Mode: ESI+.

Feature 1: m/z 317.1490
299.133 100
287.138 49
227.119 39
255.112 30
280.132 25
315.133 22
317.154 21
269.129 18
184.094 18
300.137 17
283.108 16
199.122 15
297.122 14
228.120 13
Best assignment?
Best ion formula, uncertain: C17H21N2O4+. Retention time: 349 s.

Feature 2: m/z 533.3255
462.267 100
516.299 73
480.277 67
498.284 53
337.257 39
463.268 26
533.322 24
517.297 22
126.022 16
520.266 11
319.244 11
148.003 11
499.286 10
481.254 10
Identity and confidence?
[M+NH4]+ of C26H45NO7S; probably Taurocholic acid, CC(CCC(=O)NCCS(=O)(=O)O)C1CCC2C3C(O)CC4CC(O)CCC4(C)C3CC(O)C12C or a near isomer. Class: Steroids and steroid derivatives. Retention time: 358 s.
Fragment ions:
- 533.322 C26H49N2O7S+ precursor
- 516.299 C26H46NO7S+
- 498.284 C26H44NO6S+
- 480.277 C26H42NO5S+
- 462.267 C26H40NO4S+
- 337.257 C17H37O6+
Possible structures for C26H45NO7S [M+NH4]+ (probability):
- Taurocholic acid, CC(CCC(=O)NCCS(=O)(=O)O)C1CCC2C3C(O)CC4CC(O)CCC4(C)C3CC(O)C12C, p=30%
- CC(CCC(=O)NCCS(=O)(=O)O)C1CCC2C3(O)CCC4CC(O)CCC4(C)C3CC(O)C12C, p=9%
- CC(CCC(=O)NCCS(=O)(=O)O)C1CCC2C3C(O)CC4CC(O)CCC4(C)C3(O)CCC12C, p=5%
- CC1CC(O)CC2CC(O)C3C(CC(O)C4(C)C(C(C)CCC(=O)NCCS(=O)(=O)O)CCC34)C12, p=5%
- CC(CCC(=O)NCCS(=O)(=O)O)C1C(O)CC2C3C(O)CC4CC(O)CCC4(C)C3CCC21C, p=4%
- something else, p=47%

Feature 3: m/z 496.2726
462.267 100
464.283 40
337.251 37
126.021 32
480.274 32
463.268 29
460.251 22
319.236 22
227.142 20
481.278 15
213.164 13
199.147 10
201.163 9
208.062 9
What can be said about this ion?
Best ion formula, uncertain: C26H42NO6S+. Retention time: 349 s.

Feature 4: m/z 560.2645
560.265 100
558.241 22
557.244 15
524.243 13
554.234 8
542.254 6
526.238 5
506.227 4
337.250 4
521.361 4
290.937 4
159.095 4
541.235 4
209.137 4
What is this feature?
Neutral losses: H2O to 542.254, 2 H2O to 524.243. Retention time: 358 s.

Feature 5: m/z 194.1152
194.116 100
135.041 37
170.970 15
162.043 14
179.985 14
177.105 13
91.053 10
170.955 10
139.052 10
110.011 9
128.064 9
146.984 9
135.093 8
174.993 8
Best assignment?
Neutral losses: C3H9N to 135.041. Low-mass fragments fit 91.053 C7H7+. Retention time: 362 s.

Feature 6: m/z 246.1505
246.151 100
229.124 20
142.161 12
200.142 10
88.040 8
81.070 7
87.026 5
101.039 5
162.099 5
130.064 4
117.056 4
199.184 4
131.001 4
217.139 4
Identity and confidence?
Best ion formula, uncertain: C12H24NO2S+. This scan alone may not settle the call. Retention time: 363 s.

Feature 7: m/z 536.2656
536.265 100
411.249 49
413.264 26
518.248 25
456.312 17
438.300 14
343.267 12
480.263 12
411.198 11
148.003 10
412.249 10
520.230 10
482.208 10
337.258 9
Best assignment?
Best ion formula, uncertain: C26H43NNaO7S+. Retention time: 348 s.

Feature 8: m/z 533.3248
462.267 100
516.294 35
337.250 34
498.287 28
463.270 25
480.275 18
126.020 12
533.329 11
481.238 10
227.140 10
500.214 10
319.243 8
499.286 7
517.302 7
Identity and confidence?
The ion is C26H49N2O7S+. Retention time: 351 s.

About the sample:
Species: Mus musculus
Instrument: Bruker impact HD (Q-TOF)
Preparation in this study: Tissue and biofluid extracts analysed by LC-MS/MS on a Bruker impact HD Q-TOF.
Time: embryonic day 17.5
Project: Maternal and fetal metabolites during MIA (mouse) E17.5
Tags: Microbiome, pregnancy, fetomaternal
